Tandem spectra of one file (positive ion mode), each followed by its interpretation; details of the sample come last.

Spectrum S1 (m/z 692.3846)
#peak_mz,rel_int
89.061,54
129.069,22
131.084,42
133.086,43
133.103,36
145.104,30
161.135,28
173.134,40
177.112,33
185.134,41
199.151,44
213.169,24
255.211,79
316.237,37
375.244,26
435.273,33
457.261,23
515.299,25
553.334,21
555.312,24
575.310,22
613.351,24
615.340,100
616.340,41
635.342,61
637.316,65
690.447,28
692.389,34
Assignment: Ion formula probably C33H58NO14+. This scan alone may not settle the call. Retention time: 363 s.
Assigned peaks: 89.061 C4H9O2+ | 129.069 C10H9+ | 177.112 C8H17O4+ | 185.134 C14H17+ | 255.211 C19H27+ | 375.244 C22H33NO4+• | 435.273 C25H39O6+ | 515.299 C30H43O7+ | 575.310 C28H47O12+ | 613.351 C31H51NO11+• | 615.340 C31H51O12+ | 692.389 precursor

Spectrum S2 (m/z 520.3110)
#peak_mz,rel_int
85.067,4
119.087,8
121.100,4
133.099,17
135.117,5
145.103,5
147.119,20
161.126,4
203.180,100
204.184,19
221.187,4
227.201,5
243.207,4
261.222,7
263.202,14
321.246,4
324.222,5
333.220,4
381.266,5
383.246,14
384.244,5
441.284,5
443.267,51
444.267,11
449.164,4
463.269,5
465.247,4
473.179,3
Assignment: Ion formula probably C25H46NO10+. Retention time: 363 s.
Assigned peaks: 135.117 C10H15+ | 203.180 C15H23+ | 227.201 C14H27O2+ | 261.222 C18H29O+ | 263.202 C17H27O2+ | 381.266 C22H37O5+ | 383.246 C21H35O6+ | 441.284 C24H41O7+ | 443.267 C23H39O8+

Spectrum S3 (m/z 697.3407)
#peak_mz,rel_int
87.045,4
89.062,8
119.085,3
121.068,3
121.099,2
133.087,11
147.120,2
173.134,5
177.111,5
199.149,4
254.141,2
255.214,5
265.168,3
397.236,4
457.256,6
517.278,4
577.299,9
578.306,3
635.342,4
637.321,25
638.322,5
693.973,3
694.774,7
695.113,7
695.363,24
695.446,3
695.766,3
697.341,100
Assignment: Ion formula probably C33H54NaO14+. This scan alone may not settle the call. Retention time: 364 s.
Assigned peaks: 87.045 C4H7O2+ | 119.085 C9H11+ | 173.134 C13H17+ | 199.149 C15H19+ | 397.236 C23H34NaO4+ | 457.256 C25H38NaO6+ | 517.278 C27H42NaO8+ | 577.299 C29H46NaO10+ | 578.306 C29H47NaO10+• | 635.342 C32H52NaO11+ | 637.321 C31H50NaO12+ | 697.341 precursor

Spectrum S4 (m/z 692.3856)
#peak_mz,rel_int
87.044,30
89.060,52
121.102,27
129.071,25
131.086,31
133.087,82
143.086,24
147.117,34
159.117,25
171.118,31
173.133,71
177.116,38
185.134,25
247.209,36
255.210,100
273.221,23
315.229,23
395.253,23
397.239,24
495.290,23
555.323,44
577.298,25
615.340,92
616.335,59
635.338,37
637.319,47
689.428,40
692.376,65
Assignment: Low-mass fragments fit 173.133 C13H17+, 171.118 C13H15+, 159.117 C12H15+, 147.117 C11H15+, 143.086 C11H11+, 131.086 C10H11+, 129.071 C10H9+, 121.102 C9H13+, 89.060 C4H9O2+, 87.044 C4H7O2+. Retention time: 364 s.

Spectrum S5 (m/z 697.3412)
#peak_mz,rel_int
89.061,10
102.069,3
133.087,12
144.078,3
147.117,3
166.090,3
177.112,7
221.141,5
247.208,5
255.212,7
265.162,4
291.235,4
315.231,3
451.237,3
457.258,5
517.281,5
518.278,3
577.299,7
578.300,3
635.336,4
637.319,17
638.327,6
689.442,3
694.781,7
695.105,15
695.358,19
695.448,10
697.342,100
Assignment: Ion formula probably C33H54NaO14+. This scan alone may not settle the call. Retention time: 365 s.
Assigned peaks: 89.061 C4H9O2+ | 147.117 C11H15+ | 177.112 C8H17O4+ | 221.141 C10H21O5+ | 247.208 C17H27O+ | 255.212 C19H27+ | 451.237 C24H35O8+ | 457.258 C25H38NaO6+ | 517.281 C27H42NaO8+ | 577.299 C29H46NaO10+ | 637.319 C31H50NaO12+ | 638.327 C31H51NaO12+• | 697.342 precursor

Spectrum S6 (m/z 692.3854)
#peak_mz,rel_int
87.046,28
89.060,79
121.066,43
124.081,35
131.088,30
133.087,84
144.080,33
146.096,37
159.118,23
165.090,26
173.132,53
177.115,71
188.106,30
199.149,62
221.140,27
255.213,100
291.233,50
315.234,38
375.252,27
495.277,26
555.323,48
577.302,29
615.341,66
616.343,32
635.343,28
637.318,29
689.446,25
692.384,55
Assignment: Ion formula probably C33H58NO14+. This scan alone may not settle the call. Retention time: 365 s.
Assigned peaks: 89.060 C4H9O2+ | 121.066 C8H9O+ | 144.080 C10H10N+ | 146.096 C10H12N+ | 159.118 C12H15+ | 173.132 C13H17+ | 177.115 C11H15NO+• | 199.149 C15H19+ | 221.140 C10H21O5+ | 255.213 C19H27+ | 291.233 C19H31O2+ | 315.234 C21H31O2+ | 577.302 C31H45O10+ | 615.341 C31H51O12+ | 692.384 precursor

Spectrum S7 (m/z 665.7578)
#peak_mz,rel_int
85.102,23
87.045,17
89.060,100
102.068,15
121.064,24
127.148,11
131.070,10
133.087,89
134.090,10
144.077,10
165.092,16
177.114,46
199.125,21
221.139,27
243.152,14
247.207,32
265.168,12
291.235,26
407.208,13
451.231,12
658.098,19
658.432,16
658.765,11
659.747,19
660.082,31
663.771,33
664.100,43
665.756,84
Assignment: Low-mass fragments fit 127.148 C9H19+, 89.060 C4H9O2+, 87.045 C4H7O2+, 85.102 C6H13+. Retention time: 366 s.

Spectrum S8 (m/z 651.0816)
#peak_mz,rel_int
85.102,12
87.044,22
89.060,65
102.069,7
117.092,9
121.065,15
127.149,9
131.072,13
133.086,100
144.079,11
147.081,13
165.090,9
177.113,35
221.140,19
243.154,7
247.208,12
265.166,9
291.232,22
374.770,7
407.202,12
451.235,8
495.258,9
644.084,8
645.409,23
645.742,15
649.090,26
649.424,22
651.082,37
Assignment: Low-mass fragments fit 127.149 C9H19+, 117.092 C6H13O2+, 89.060 C4H9O2+, 87.044 C4H7O2+, 85.102 C6H13+. Retention time: 366 s.

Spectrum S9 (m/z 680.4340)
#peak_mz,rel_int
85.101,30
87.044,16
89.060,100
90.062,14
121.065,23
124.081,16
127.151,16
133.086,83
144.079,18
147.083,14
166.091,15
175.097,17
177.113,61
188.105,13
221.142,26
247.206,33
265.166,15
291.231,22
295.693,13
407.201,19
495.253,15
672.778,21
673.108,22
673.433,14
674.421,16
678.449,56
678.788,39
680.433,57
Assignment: Low-mass fragments fit 89.060 C4H9O2+, 87.044 C4H7O2+, 85.101 C6H13+. Retention time: 367 s.

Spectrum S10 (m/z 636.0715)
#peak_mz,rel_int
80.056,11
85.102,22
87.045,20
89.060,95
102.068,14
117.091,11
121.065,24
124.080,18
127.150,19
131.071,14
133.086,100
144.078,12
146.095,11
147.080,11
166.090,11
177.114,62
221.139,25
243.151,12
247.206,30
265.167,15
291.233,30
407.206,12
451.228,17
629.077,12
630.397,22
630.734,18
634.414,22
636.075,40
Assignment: Low-mass fragments fit 127.150 C9H19+, 89.060 C4H9O2+, 87.045 C4H7O2+, 85.102 C6H13+. Retention time: 367 s.

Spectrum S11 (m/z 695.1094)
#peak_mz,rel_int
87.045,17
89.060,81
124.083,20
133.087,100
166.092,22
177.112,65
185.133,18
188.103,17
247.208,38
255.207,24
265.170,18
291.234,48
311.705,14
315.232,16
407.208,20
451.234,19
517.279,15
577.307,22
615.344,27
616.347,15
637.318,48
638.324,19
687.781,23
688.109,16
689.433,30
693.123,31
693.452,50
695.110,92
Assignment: Low-mass fragments fit 89.060 C4H9O2+, 87.045 C4H7O2+. Retention time: 367 s.

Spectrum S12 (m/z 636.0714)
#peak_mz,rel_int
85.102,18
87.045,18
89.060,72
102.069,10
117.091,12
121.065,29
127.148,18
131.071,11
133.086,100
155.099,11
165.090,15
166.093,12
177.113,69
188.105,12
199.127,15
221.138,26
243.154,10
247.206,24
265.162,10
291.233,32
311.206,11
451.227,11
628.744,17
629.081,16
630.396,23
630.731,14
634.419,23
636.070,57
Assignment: Low-mass fragments fit 127.148 C9H19+, 89.060 C4H9O2+, 87.045 C4H7O2+, 85.102 C6H13+. Retention time: 367 s.

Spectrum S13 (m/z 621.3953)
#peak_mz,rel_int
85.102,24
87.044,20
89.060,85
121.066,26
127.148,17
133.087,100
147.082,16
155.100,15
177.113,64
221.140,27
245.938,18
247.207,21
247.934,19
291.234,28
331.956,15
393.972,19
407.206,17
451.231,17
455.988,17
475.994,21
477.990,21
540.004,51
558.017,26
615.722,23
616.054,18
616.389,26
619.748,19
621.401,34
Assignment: Low-mass fragments fit 127.148 C9H19+, 121.066 C8H9O+, 89.060 C4H9O2+, 87.044 C4H7O2+, 85.102 C6H13+. Retention time: 367 s.

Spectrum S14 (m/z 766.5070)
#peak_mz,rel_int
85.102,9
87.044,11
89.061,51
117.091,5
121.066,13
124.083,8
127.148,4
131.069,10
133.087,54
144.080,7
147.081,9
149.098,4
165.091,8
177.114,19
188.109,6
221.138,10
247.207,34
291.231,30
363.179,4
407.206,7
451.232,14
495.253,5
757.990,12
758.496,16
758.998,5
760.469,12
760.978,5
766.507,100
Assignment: Low-mass fragments fit 149.098 C10H13O+, 127.148 C9H19+, 121.066 C8H9O+, 89.061 C4H9O2+, 87.044 C4H7O2+, 85.102 C6H13+. Retention time: 370 s.

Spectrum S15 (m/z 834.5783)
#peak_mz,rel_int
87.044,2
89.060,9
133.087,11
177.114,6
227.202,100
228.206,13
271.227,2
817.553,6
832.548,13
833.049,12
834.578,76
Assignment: [M+NH4]+ of C40H80O16; probably CCCCCCCCCCCC(=O)OCCOCCOCCOCCOCCOCCOCCOCCOCCOCCOCCOCCOCCOCCO or a near isomer. Retention time: 371 s.
Assigned peaks: 89.060 C4H9O2+ | 177.114 C8H17O4+ | 227.202 C14H27O2+ | 817.553 C40H81O16+ | 834.578 precursor
Chance of each structure for C40H80O16 [M+NH4]+: CCCCCCCCCCCC(=O)OCCOCCOCCOCCOCCOCCOCCOCCOCCOCCOCCOCCOCCOCCO, p=76% | not listed, p=24%

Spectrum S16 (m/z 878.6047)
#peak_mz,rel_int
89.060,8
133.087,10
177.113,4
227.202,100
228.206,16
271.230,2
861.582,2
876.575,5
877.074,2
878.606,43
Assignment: [M+NH4]+ of C42H84O17; probably CCCCCCCCCCCC(=O)OCCOCCOCCOCCOCCOCCOCCOCCOCCOCCOCCOCCOCCOCCOCCO or a near isomer. Retention time: 372 s.
Assigned peaks: 89.060 C4H9O2+ | 227.202 C14H27O2+ | 878.606 precursor
Chance of each structure for C42H84O17 [M+NH4]+: CCCCCCCCCCCC(=O)OCCOCCOCCOCCOCCOCCOCCOCCOCCOCCOCCOCCOCCOCCOCCO, p=76% | not listed, p=24%

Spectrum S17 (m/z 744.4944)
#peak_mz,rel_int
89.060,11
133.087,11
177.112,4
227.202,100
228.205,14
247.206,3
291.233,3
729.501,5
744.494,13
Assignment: Low-mass fragments fit 89.060 C4H9O2+. Retention time: 372 s.

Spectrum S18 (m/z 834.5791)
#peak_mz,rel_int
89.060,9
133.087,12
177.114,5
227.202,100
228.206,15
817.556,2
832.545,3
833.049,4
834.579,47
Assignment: [M+NH4]+ of C40H80O16; probably CCCCCCCCCCCC(=O)OCCOCCOCCOCCOCCOCCOCCOCCOCCOCCOCCOCCOCCOCCO or a near isomer. Retention time: 372 s.
Assigned peaks: 89.060 C4H9O2+ | 177.114 C8H17O4+ | 227.202 C14H27O2+ | 834.579 precursor
Chance of each structure for C40H80O16 [M+NH4]+: CCCCCCCCCCCC(=O)OCCOCCOCCOCCOCCOCCOCCOCCOCCOCCOCCOCCOCCOCCO, p=76% | not listed, p=24%

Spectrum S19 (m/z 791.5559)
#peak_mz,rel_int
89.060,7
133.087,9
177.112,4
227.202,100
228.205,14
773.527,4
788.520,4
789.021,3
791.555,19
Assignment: Tentatively CCCCCCCCCCCC(=O)OCCOCCOCCOCCOCCOCCOCCOCCOCCOCCOCCOCCOCCO or a related isomer (C38H76O15, [M+NH4]+). The selected precursor is its M+1 isotope peak. Retention time: 373 s.

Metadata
Sample origin: Homo sapiens
Mass spectrometer: maXis impact HD
Preparation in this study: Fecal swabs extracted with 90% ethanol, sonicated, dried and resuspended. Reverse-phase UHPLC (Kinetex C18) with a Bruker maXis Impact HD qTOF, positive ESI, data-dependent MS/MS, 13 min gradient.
Extract: 90% ethanol-water
Material: stool (fecal swab)
Method: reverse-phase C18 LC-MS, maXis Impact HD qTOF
Dataset: American Gut Phase 1 - Metabolomics
